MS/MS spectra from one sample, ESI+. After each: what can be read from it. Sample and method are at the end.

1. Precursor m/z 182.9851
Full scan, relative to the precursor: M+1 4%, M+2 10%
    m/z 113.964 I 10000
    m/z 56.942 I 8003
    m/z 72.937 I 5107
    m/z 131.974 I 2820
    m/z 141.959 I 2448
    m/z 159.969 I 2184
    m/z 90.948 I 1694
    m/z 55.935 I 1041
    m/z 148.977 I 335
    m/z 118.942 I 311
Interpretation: Reads as inorganic or metal-containing ion. Confidence 0.80. RT 5.4 min. CE 57.

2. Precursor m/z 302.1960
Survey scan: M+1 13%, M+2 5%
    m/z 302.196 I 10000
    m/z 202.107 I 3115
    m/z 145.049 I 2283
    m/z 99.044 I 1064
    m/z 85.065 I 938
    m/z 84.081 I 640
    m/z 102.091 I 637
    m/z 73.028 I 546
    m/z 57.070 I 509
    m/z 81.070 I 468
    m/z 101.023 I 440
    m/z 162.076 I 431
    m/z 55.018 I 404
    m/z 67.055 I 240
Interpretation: [M+H]+ of C15H27NO5; best candidate, uncertain: CC1(C)CC(O)CC(C)(C)N1CCOC(=O)CCC(=O)O. Confidence 0.70. RT 5.4 min. CE 57.
Peaks:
- 55.018 C3H3O+
- 57.070 C4H9+
- 67.055 C5H7+
- 73.028 C3H5O2+
- 81.070 C6H9+
- 84.081 C5H10N+
- 85.065 C5H9O+
- 99.044 C5H7O2+
- 101.023 C4H5O3+
- 102.091 C5H12NO+
- 145.049 C6H9O4+ (loss of C9H19NO)
- 162.076 C6H12NO4+ (loss of C9H16O)
- 202.107 C9H16NO4+ (loss of C6H12O)
- 302.196 C15H28NO5+ (precursor)
Chance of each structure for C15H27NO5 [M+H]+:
- CC1(C)CC(O)CC(C)(C)N1CCOC(=O)CCC(=O)O: 0.70
- not listed: 0.30

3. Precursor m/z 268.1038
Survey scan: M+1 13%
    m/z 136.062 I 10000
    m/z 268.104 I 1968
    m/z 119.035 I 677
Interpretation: Likely Adenosine, Nc1ncnc2c1ncn2C1OC(CO)C(O)C1O (C10H13N5O4, [M+H]+). Confidence 0.88. RT 5.4 min. CE 57.
Peaks:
- 119.035 C5H3N4+ (loss of C5H11NO4)
- 136.062 C5H6N5+ protonated adenine
- 268.104 C10H14N5O4+ (precursor)
Chance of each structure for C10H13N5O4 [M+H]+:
- Adenosine, Nc1ncnc2c1ncn2C1OC(CO)C(O)C1O: 0.88
- not listed: 0.12

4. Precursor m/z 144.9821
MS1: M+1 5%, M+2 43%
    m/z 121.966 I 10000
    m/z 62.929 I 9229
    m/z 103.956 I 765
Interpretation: Reads as inorganic or metal-containing ion. Confidence 0.80. RT 5.4 min. CE 57.

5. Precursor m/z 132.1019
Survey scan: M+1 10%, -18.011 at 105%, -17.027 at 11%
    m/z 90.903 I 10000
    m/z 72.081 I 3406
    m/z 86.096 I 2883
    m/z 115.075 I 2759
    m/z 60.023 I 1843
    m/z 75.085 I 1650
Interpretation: Ion C6H14NO2+, likely [M+H]+ of C6H13NO2; structure open. Some main peaks are unassigned, so the spectrum may be mixed. RT 5.4 min. CE 57.

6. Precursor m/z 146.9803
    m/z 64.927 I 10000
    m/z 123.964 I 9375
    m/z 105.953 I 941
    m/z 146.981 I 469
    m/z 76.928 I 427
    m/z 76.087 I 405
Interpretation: Reads as inorganic or metal-containing ion. Confidence 0.80. RT 5.4 min. CE 57.

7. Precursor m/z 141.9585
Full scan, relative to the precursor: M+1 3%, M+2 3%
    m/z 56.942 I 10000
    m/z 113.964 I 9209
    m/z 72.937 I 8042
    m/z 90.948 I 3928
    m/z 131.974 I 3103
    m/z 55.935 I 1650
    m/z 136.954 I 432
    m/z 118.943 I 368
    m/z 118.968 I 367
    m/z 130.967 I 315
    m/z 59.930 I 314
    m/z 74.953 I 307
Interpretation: Reads as inorganic or metal-containing ion. Confidence 0.80. RT 5.4 min. CE 57.

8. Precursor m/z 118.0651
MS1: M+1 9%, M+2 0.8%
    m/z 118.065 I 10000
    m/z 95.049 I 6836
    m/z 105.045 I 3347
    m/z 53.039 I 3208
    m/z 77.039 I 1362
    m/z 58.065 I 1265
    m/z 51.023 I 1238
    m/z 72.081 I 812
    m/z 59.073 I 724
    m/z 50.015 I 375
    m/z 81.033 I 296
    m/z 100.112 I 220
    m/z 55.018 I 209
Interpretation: The ion is C8H8N+. RT 5.4 min. CE 57.

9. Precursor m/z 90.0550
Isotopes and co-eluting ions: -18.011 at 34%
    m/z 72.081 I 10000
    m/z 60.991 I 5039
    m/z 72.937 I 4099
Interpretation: Tentative composition C3H8NO2+. Some main peaks are unassigned, so the spectrum may be mixed. RT 5.4 min. CE 57.

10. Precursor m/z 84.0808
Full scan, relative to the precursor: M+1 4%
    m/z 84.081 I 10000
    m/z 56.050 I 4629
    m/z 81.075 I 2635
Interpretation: The ion is C5H10N+. A better scan would help confirm this. Confidence 0.94. RT 5.5 min. CE 57.
Peaks:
- 56.050 C3H6N+ (loss of C2H4)
- 84.081 C5H10N+ (precursor)
Chance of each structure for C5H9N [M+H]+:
- Pentanenitrile, CCCCC#N: 0.25
- 2-Methylbutyronitrile, CCC(C)C#N: 0.04
- 1-methyl-1-azaspiro[2.2]pentane, CN1CC12CC2: 0.04
- not listed: 0.67

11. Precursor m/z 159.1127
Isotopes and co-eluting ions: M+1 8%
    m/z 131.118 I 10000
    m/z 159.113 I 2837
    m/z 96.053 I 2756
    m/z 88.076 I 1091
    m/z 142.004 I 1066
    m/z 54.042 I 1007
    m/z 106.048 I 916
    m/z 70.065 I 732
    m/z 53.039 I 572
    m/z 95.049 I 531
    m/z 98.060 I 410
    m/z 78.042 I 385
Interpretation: Likely 4-(2-hydroxyethyl)piperazine-1-carbaldehyde, O=CN1CCN(CCO)CC1 (C7H14N2O2, [M+H]+). Confidence 0.72. RT 5.4 min. CE 57.
Peaks:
- 53.039 C4H5+ (loss of C3H10N2O2)
- 70.065 C4H8N+ (loss of C3H7NO2)
- 88.076 C4H10NO+ (loss of C3H5NO)
- 95.049 C6H7O+ (loss of CH8N2O)
- 131.118 C6H15N2O+ (loss of CO)
- 159.113 C7H15N2O2+ (precursor)
Chance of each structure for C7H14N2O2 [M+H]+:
- 4-(2-hydroxyethyl)piperazine-1-carbaldehyde, O=CN1CCN(CCO)CC1: 0.72
- 1-(2-hydroxyethyl)-3-methylpiperazin-2-one, CC1NCCN(CCO)C1=O: 0.06
- not listed: 0.22

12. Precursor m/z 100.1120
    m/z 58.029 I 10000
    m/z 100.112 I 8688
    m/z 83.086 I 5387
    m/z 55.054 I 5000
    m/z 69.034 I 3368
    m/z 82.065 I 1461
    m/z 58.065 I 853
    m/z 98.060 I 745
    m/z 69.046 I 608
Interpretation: The ion is C6H14N+. A better scan would help confirm this. The spectrum may be mixed. RT 5.4 min. CE 57.

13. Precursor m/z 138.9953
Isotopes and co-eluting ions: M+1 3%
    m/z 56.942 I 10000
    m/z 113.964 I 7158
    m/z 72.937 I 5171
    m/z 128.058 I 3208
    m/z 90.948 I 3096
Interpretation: Reads as inorganic or metal-containing ion. Confidence 0.80. RT 5.4 min. CE 57.

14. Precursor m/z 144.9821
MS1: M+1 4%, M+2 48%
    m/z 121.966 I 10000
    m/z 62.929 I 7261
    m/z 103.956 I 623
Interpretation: Reads as inorganic or metal-containing ion. Confidence 0.80. RT 5.4 min. CE 57.

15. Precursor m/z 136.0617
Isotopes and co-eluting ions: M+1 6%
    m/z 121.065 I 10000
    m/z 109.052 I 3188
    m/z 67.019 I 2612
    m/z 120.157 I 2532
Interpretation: Tentative composition C5H6N5+. May be an in-source fragment. Some main peaks are unassigned, so the spectrum may be mixed. RT 5.4 min. CE 57.

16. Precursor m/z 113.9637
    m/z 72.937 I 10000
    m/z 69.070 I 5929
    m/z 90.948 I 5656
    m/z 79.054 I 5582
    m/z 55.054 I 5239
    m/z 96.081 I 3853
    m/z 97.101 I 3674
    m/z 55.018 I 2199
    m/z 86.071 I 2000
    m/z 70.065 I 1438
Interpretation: Reads as iron adduct ion (FeC2H4NO+). Confidence 0.93. The spectrum may be mixed. RT 5.4 min. CE 57.

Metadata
Organism or sample type: Homo sapiens; Rickettsia parkeri
Instrument: Thermo Q Exactive HF hybrid Orbitrap
Study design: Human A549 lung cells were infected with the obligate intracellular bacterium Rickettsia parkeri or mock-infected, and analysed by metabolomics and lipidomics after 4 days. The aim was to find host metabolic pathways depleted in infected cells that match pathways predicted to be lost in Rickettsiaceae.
Run details: strain: A549; material: A549 cells; time: 4 days; treatment: Rickettsia parkeri infection; genotype: Rickettsia parkeri & human
Title: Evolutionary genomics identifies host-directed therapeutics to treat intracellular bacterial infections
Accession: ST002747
